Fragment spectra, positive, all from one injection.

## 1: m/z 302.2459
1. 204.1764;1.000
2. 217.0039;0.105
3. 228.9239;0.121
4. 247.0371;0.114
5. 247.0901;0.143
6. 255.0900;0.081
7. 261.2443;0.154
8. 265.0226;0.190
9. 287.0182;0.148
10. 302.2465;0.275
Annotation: Composition C20H32NO+; not identified further. This scan alone may not settle the call. Elutes at 5.1 min.

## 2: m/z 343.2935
1. 202.1137;0.091
2. 229.0514;0.118
3. 229.0788;0.115
4. 240.2313;1.000 [C15H30NO+]
5. 274.8855;0.080
6. 287.0102;0.155
7. 288.9901;0.130
8. 292.3475;0.108
9. 293.0655;0.115
10. 323.0128;0.093
11. 326.0322;0.054
12. 326.1623;0.051
Annotation: Composition C19H39N2O3+; not identified further. Likely class: Carboxylic acids and derivatives. This scan alone may not settle the call. Estimated probability 0.91. Elutes at 5.2 min.

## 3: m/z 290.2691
1. 202.1087;0.146
2. 219.0190;0.128
3. 242.2475;1.000 [C15H32NO+ (loss of CH4O2)]
4. 243.2464;0.146
5. 247.0853;0.137
6. 270.2239;0.096
7. 272.2610;0.269
8. 286.9225;0.154
Annotation: Ion formula probably C16H36NO3+. This scan alone may not settle the call. Estimated probability 0.85. Elutes at 5.4 min.

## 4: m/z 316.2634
1. 184.9993;0.060
2. 188.9420;0.146
3. 201.0779;0.120
4. 204.1753;0.070 [C14H22N+]
5. 212.9862;0.091
6. 218.1894;1.000 [C15H24N+ (loss of C6H10O)]
7. 219.1921;0.100
8. 219.2165;0.170
9. 261.1007;0.084
10. 274.1466;0.080
11. 279.1982;0.086
12. 288.1279;0.088
13. 316.2625;0.111 [precursor]
Annotation: Composition C21H34NO+; not identified further. This scan alone may not settle the call. Estimated probability 0.97. Elutes at 5.5 min.

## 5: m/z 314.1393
1. 184.1131;0.065
2. 212.1055;0.078
3. 268.0965;1.000 [C16H14NO3+ (loss of C2H6O)]
4. 269.1020;0.199
5. 286.1093;0.155
Annotation: [M+H]+ of C18H19NO4, probably Coumarin 314, CCOC(=O)c1cc2cc3c4c(c2oc1=O)CCCN4CCC3. Likely class: Coumarins and derivatives. This scan alone may not settle the call. Estimated probability 0.80. Elutes at 5.6 min.
Structure candidates for C18H19NO4 [M+H]+, most likely first: Coumarin 314, CCOC(=O)c1cc2cc3c4c(c2oc1=O)CCCN4CCC3, p=80% | none of these, p=20%

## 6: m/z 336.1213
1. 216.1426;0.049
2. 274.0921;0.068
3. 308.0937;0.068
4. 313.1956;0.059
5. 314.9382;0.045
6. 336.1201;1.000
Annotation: Composition C18H19NNaO4+; not identified further. This scan alone may not settle the call. Elutes at 5.6 min.

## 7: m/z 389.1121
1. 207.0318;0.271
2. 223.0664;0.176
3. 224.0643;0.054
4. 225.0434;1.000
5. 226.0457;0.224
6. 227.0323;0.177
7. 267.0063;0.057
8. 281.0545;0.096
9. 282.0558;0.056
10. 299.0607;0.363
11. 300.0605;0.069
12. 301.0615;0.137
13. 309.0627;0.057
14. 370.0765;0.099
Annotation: Ion formula probably C20H16F3N2O3+. This scan alone may not settle the call. Elutes at 7.1 min.

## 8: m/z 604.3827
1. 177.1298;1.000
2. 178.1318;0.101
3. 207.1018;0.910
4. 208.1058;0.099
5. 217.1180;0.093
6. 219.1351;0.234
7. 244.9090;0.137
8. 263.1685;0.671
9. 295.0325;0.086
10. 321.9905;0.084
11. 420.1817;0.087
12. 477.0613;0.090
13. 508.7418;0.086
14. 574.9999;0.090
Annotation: Ion formula probably C34H54NO8+. Elutes at 7.5 min.

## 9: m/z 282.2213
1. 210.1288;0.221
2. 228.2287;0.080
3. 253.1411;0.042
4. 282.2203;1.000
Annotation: Ion formula probably C20H28N+. Elutes at 8.4 min.

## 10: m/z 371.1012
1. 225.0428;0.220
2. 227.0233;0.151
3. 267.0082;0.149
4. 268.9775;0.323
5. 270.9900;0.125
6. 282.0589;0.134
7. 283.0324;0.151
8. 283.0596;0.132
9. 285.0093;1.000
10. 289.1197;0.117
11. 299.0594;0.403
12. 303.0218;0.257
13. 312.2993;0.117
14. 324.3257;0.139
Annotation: Likely siloxane background ion. This scan alone may not settle the call. Estimated probability 0.93. Elutes at 8.5 min.

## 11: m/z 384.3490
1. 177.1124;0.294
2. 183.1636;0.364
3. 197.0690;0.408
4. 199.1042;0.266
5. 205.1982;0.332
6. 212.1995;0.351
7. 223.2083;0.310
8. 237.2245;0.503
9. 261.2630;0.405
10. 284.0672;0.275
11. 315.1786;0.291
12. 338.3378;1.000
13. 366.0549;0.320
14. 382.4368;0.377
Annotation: Ion formula probably C23H46NO3+. This scan alone may not settle the call. Elutes at 8.6 min.

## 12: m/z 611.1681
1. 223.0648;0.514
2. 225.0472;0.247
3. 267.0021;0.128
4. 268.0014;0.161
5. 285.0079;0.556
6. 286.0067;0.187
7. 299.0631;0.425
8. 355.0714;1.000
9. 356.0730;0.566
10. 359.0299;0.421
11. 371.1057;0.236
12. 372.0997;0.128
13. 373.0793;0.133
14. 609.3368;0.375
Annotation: Likely siloxane background ion. Estimated probability 0.95. Elutes at 9.1 min.

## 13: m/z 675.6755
1. 177.1676;0.051
2. 198.1809;0.058
3. 219.2125;0.053
4. 240.2346;0.061
5. 251.2380;0.050
6. 254.2472;0.072 [C16H32NO+]
7. 303.3041;0.303 [C22H39+]
8. 321.3139;0.410 [C22H41O+]
9. 322.3194;0.125
10. 337.1061;0.054
11. 338.3406;1.000 [C22H44NO+]
12. 339.3411;0.218
13. 575.4996;0.048
14. 577.5161;0.053
Annotation: Ion formula probably C44H87N2O2+. This ion alone may not settle the call. Estimated probability 0.89. Elutes at 9.3 min.

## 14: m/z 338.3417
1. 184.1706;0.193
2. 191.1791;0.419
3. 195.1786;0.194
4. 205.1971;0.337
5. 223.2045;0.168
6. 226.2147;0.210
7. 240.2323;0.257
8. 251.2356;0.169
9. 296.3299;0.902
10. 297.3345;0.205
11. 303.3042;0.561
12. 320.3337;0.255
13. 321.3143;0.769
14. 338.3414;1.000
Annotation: A weak lead: FA 22:1 amide, C22H43NO, [M+H]+. Elutes at 9.3 min.

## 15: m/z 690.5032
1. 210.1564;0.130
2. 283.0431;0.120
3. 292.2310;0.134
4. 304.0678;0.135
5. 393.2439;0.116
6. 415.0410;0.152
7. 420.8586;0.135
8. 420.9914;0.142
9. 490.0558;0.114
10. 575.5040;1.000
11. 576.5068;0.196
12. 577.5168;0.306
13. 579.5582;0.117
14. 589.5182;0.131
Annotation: Ion formula probably C37H73NO8P+. This scan alone may not settle the call. Elutes at 9.6 min.

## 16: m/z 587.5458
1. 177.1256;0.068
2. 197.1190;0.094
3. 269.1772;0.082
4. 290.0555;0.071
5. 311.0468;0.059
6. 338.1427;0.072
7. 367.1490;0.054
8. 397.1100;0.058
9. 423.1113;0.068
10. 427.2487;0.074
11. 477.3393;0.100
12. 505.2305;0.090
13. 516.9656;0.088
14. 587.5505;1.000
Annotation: Ion formula probably C36H72N2NaO2+. This ion alone may not settle the call. Elutes at 9.6 min.

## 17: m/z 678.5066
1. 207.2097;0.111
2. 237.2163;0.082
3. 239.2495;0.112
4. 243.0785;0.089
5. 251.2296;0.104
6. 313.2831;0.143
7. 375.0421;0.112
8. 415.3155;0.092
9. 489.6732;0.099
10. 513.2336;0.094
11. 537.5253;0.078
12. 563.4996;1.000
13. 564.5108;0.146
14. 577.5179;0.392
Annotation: Composition C36H73NO8P+; not identified further. Elutes at 9.6 min.

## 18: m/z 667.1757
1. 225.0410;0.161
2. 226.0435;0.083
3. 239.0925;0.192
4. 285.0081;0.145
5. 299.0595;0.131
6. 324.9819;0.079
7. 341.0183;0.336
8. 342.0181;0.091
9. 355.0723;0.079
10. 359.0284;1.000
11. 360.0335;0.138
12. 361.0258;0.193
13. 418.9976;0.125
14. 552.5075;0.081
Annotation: Likely siloxane background ion. Estimated probability 0.95. Elutes at 9.6 min.

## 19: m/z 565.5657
1. 281.2938;0.153 [C18H37N2+]
2. 282.2799;1.000 [C18H36NO+]
3. 283.2815;0.153
4. 299.3059;0.149 [C18H39N2O+]
5. 309.3229;0.125
6. 310.3113;0.941 [C20H40NO+]
7. 311.3159;0.208
8. 327.3372;0.099 [C20H43N2O+]
9. 328.3404;0.042
Annotation: Likely N-[2-(hexadecanoylamino)ethyl]octadecanamide, CCCCCCCCCCCCCCCCCC(=O)NCCNC(=O)CCCCCCCCCCCCCCC or a close isomer (C36H72N2O2, [M+H]+). Likely class: Fatty Acyls. Estimated probability 0.73. Elutes at 9.7 min.
Structure candidates for C36H72N2O2 [M+H]+, most likely first: N-[2-(hexadecanoylamino)ethyl]octadecanamide, CCCCCCCCCCCCCCCCCC(=O)NCCNC(=O)CCCCCCCCCCCCCCC, p=73% | none of these, p=27%

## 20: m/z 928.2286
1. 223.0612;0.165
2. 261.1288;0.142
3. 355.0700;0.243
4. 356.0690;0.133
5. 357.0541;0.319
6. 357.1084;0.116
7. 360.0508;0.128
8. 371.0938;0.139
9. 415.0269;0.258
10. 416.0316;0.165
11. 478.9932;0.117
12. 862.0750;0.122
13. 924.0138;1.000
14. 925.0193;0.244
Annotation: Likely siloxane background ion. This scan alone may not settle the call. Estimated probability 0.93. Elutes at 9.7 min.

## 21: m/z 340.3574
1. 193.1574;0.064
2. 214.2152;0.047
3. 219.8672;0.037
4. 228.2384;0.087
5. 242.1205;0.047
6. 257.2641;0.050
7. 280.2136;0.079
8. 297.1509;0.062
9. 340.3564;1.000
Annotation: Composition C22H46NO+; not identified further. This scan alone may not settle the call. Elutes at 9.8 min.

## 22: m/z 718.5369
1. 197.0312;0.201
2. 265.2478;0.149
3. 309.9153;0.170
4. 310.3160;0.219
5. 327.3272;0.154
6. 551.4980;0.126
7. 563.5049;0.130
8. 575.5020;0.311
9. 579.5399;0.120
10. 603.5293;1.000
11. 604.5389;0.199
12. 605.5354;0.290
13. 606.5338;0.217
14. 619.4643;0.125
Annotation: Ion formula probably C39H77NO8P+. Elutes at 9.9 min.

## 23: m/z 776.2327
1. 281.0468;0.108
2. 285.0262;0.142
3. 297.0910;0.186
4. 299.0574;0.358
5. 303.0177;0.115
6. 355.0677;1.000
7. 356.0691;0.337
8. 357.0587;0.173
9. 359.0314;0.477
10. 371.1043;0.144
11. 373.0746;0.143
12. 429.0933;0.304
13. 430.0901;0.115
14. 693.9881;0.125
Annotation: Likely siloxane background ion. This scan alone may not settle the call. Estimated probability 0.93. Elutes at 10.0 min.

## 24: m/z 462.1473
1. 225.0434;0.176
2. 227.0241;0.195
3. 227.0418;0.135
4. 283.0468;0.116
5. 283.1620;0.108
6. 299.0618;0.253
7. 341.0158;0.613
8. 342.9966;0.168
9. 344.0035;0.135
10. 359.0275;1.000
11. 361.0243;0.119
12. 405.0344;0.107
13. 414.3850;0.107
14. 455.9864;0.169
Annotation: Likely siloxane background ion. This scan alone may not settle the call. Estimated probability 0.93. Elutes at 10.1 min.

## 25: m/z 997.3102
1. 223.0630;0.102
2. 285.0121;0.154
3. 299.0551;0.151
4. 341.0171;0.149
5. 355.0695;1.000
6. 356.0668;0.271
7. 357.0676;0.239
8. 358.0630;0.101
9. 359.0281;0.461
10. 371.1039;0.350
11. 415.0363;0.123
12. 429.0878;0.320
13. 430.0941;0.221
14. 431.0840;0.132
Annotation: Likely siloxane background ion. Estimated probability 0.95. Elutes at 10.2 min.

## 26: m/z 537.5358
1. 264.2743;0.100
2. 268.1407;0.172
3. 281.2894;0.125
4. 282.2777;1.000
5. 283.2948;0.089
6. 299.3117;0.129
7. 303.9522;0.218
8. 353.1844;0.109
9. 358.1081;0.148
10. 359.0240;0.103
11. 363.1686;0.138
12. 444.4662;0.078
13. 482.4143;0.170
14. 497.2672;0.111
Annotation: Ion formula probably C34H69N2O2+. Elutes at 10.2 min.

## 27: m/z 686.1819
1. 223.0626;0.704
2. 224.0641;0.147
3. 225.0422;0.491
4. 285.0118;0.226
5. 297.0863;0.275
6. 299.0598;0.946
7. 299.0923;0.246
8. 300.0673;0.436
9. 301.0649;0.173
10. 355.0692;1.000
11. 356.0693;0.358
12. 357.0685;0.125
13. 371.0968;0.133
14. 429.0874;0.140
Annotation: Likely siloxane background ion. Estimated probability 0.95. Elutes at 10.3 min.

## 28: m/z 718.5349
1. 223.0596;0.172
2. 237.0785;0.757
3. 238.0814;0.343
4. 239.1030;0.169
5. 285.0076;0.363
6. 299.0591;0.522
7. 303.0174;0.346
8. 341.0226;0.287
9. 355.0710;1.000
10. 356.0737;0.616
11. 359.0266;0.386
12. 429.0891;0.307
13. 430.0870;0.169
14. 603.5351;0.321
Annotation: Ion formula probably C39H77NO8P+. This scan alone may not settle the call. Elutes at 10.3 min.

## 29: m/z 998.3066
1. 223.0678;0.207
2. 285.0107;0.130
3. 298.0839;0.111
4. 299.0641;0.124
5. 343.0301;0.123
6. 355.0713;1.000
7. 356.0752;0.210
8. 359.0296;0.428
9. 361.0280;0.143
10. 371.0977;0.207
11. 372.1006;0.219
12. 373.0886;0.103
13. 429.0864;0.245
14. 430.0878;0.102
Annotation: Likely siloxane background ion. Estimated probability 0.95. Elutes at 10.3 min.

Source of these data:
Mass spectrometer: maXis
Method: C18 reversed phase, ESI, maXis Q-TOF
Run type: blank
Dataset: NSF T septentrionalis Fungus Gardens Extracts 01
